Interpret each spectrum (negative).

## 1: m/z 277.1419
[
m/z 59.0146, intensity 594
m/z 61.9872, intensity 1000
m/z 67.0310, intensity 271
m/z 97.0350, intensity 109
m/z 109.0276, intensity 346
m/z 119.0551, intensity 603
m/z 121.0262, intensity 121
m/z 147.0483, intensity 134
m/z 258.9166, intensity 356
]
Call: Ion formula C16H21O4-; adduct and structure open. A better scan would help confirm this. Much of the strong signal is not assigned to this ion. The spectrum may be mixed. Retention 1.6 min. Collision energy 30.

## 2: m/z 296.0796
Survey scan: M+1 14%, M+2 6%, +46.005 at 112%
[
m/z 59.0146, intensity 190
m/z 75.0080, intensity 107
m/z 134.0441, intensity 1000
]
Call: Likely 5'-methylthioadenosine, CSCC1OC(n2cnc3c(N)ncnc32)C(O)C1O or a close isomer (C11H15N5O3S, [M-H]-). A better scan would help confirm this. Confidence 0.74. Retention 1.7 min. Collision energy 30.
Chance of each structure for C11H15N5O3S [M-H]-: 5'-methylthioadenosine, CSCC1OC(n2cnc3c(N)ncnc32)C(O)C1O 0.47; other 0.53

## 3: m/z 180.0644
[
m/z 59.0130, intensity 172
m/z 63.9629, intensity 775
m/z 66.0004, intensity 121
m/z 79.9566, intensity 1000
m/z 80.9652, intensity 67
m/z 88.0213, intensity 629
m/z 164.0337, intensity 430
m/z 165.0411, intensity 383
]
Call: Best ion formula, uncertain: C9H10NO3-. A better scan would help confirm this. Much of the strong signal is not assigned to this ion. The spectrum may be mixed. Retention 1.6 min. Collision energy 30.

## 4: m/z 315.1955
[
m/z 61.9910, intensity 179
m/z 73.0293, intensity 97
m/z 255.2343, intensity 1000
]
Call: Best ion formula, uncertain: C20H27O3-. Much of the strong signal is not assigned to this ion. Retention 1.7 min. Collision energy 30.

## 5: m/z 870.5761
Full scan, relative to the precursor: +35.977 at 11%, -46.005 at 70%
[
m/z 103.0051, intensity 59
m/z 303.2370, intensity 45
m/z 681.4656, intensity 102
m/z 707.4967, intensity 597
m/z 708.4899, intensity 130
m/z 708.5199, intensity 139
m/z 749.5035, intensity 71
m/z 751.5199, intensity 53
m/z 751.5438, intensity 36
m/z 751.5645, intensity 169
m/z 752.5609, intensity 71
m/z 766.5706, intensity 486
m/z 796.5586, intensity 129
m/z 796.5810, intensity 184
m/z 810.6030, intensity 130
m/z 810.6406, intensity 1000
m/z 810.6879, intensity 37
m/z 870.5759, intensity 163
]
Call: Best ion formula, uncertain: C47H85NO11P-. Another ion of the same compound would help confirm this. Confidence 0.81. Retention 1.6 min. Collision energy 30.

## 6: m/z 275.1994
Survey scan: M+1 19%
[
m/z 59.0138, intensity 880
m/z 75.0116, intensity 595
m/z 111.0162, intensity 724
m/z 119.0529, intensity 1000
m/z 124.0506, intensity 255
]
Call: Best ion formula, uncertain: C18H27O2-. A better scan would help confirm this. Much of the strong signal is not assigned to this ion. Retention 1.5 min. Collision energy 30.

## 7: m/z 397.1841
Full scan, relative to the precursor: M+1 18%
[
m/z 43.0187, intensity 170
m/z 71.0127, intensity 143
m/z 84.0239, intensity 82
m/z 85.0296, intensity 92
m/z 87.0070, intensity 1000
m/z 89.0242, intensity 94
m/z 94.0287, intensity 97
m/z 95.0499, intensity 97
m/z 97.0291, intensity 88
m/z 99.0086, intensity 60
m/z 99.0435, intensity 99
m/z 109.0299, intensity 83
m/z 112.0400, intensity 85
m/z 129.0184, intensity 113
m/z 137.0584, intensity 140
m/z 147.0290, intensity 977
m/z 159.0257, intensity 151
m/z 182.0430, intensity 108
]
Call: Best ion formula, uncertain: C20H29O8-. A better scan would help confirm this. Confidence 0.80. Retention 1.4 min. Collision energy 30.

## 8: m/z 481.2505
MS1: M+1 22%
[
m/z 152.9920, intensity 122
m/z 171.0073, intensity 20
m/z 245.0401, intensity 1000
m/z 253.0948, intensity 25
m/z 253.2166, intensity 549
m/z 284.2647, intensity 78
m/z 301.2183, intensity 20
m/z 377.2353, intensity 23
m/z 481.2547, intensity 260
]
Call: Ion formula C22H42O9P-; adduct and structure open. Retention 1.6 min. Collision energy 30.

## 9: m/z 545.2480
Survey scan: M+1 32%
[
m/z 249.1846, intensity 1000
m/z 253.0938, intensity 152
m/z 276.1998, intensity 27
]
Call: Probably MGMG 18:5, C27H42O9, as [M+Cl]-. Another ion of the same compound would help confirm this. Confidence 0.70. Retention 1.6 min. Collision energy 30.

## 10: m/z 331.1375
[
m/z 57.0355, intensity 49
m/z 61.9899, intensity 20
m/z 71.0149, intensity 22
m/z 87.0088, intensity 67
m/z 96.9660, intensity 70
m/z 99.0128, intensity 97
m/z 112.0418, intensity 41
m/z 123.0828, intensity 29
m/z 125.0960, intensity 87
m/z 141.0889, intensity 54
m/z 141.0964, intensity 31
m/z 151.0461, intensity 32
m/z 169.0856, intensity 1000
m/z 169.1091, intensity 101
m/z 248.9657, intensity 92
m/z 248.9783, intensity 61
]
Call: Peaks explained: 169.0856 C9H13O3-, 125.0960 C8H13O-, 87.0088 C3H3O3-. C15H23O8-; most likely C15H24O8 as [M-H]-. No structure assigned. Confidence 0.81. The spectrum may be mixed. Retention 1.7 min. Collision energy 30.

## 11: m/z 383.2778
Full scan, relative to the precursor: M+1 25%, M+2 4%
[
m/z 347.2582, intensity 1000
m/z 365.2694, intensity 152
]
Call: Peaks explained: 365.2694 C22H37O4-, 347.2582 C22H35O3-. C22H39O5-; most likely C22H40O5 as [M-H]-. No structure assigned. Class: Fatty Acyls. Confidence 0.86. Retention 1.6 min. Collision energy 30.
Chance of each structure for C22H40O5 [M-H]-: CCCCC(C)CC(O)CCC1C(O)CC(=O)C1CCCCCCC(=O)O (in silico) 0.07; CCCCC(C)(O)CC=CC1C(O)CC(=O)C1CCCCCCC(O)CO 0.03; CCCCC(C)(C)C(O)CCC1C(O)CC(=O)C1CCCCCCC(=O)O (in silico) 0.03; other 0.87

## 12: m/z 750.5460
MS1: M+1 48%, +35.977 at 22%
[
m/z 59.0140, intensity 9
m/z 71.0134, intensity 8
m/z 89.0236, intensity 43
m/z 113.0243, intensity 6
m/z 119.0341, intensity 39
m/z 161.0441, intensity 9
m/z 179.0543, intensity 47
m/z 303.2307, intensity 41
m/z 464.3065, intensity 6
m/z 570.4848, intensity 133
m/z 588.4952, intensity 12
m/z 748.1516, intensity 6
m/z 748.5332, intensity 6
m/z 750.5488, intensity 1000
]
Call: Best ion formula, uncertain: C43H76NO9-. Another ion of the same compound would help confirm this. Confidence 0.69. Retention 1.4 min. Collision energy 30.

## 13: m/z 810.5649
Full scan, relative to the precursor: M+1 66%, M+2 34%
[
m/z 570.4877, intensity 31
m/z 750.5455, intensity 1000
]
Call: C45H80NO11-; most likely C43H77NO9 as [M+CH3COO]-. No structure assigned. Confidence 0.79. Retention 1.4 min. Collision energy 30.

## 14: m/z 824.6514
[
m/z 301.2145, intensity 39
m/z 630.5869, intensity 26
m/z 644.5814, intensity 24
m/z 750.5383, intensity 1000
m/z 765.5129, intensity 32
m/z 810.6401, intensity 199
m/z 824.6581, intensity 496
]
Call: Best ion formula, uncertain: C48H90NO9-. Another ion of the same compound would help confirm this. Much of the strong signal is not assigned to this ion. The spectrum may be mixed. Retention 1.8 min. Collision energy 30.

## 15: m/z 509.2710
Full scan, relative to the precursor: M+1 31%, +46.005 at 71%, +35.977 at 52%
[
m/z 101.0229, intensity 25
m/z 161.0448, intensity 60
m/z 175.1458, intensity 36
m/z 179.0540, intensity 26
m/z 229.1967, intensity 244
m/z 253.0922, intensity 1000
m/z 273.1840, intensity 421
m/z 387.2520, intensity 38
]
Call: Probably MGMG 18:5, C27H42O9, as [M-H]-. Confidence 0.80. Retention 1.5 min. Collision energy 30.

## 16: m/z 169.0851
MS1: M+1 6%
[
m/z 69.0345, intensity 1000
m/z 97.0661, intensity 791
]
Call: C9H13O3-; most likely C9H14O3 as [M-H]-. No structure assigned. A better scan would help confirm this. Confidence 0.83. Retention 1.5 min. Collision energy 30.

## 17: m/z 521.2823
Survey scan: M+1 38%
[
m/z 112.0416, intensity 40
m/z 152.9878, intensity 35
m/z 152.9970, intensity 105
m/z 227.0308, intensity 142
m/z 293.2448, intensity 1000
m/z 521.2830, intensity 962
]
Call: Assigned ions: 293.2448 C19H33O2-, 227.0308 C6H12O7P-. C25H46O9P-; most likely C25H47O9P as [M-H]-. No structure assigned. Class: Glycerophospholipids. Confidence 0.99. Retention 1.8 min. Collision energy 30.

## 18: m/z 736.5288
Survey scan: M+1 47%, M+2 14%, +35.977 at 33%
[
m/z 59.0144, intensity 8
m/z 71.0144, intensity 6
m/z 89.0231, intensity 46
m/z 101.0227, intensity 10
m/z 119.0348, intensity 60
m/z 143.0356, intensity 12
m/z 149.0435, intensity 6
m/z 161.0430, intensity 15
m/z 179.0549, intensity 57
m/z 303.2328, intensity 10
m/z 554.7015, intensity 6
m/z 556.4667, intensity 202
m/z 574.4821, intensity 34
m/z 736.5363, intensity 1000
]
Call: Best ion formula, uncertain: C42H74NO9-. Class: Sphingolipids. Confidence 0.84. Retention 1.4 min. Collision energy 30.

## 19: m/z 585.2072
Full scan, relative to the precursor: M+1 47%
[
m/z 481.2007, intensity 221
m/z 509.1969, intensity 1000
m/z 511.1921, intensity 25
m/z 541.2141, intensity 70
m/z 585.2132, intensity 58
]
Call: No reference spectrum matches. Tentative formulas, best first: C27H38O12P-, score 0.49. Retention 1.8 min. Collision energy 30.

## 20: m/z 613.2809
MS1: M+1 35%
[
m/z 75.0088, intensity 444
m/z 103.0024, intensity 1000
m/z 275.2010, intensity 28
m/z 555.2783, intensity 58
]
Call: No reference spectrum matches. Tentative formulas, best first: C23H50O16P-, score 0.18. Low-mass fragments fit 103.0024 C3H3O4-, 75.0088 C2H3O3-. Retention 1.5 min. Collision energy 30.

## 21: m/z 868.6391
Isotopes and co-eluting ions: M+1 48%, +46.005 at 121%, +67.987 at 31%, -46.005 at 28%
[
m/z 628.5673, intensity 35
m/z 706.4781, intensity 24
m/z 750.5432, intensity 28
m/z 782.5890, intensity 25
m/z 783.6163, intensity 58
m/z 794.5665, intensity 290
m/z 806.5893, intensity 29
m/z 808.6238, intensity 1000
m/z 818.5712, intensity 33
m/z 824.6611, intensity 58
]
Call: Best ion formula, uncertain: C49H90NO11-. Another ion of the same compound would help confirm this. Confidence 0.57. Retention 1.8 min. Collision energy 30.

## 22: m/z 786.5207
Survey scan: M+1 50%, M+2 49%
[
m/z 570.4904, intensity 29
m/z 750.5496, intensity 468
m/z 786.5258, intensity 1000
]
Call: Best ion formula, uncertain: C43H77ClNO9-. Confidence 0.68. Retention 1.4 min. Collision energy 30.

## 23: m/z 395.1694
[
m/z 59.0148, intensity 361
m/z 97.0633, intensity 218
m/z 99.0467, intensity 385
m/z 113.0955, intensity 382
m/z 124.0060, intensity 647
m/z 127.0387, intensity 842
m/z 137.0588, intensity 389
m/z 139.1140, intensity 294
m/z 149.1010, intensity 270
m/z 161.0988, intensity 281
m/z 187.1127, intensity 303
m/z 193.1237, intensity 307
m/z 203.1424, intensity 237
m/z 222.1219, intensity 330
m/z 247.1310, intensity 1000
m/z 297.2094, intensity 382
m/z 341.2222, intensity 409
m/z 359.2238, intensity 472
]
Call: Best ion formula, uncertain: C20H27O8-. A better scan would help confirm this. Confidence 0.81. The spectrum may be mixed. Retention 1.5 min. Collision energy 30.

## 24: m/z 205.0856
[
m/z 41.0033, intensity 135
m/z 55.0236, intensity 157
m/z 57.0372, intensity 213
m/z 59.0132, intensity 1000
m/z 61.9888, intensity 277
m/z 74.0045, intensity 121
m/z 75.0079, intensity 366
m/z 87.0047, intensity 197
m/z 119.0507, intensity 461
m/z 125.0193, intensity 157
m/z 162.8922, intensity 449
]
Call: Best ion formula, uncertain: C12H13O3-. Confidence 0.64. The spectrum may be mixed. Retention 1.4 min. Collision energy 30.

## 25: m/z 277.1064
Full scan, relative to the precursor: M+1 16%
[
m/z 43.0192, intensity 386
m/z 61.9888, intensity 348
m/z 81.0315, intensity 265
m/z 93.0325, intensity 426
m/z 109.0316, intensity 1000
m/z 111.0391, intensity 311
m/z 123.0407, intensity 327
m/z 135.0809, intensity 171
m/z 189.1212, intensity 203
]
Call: Fragment formulas: 135.0809 C9H11O-, 93.0325 C6H5O-, 43.0192 C2H3O-. Best ion formula, uncertain: C15H17O5-. Much of the strong signal is not assigned to this ion. Retention 1.8 min. Collision energy 30.

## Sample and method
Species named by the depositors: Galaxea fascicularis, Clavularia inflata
Mass spectrometer: ABI Sciex 6600 TripleTOF
Sample metadata: time: 72 h; method: HILIC, negative mode; material: whole coral holobiont; treatment: control (27 °C); chromatography: HILIC; ACQUITY UPLC BEH Amide (100 x 2.1mm,1.7um)
Project: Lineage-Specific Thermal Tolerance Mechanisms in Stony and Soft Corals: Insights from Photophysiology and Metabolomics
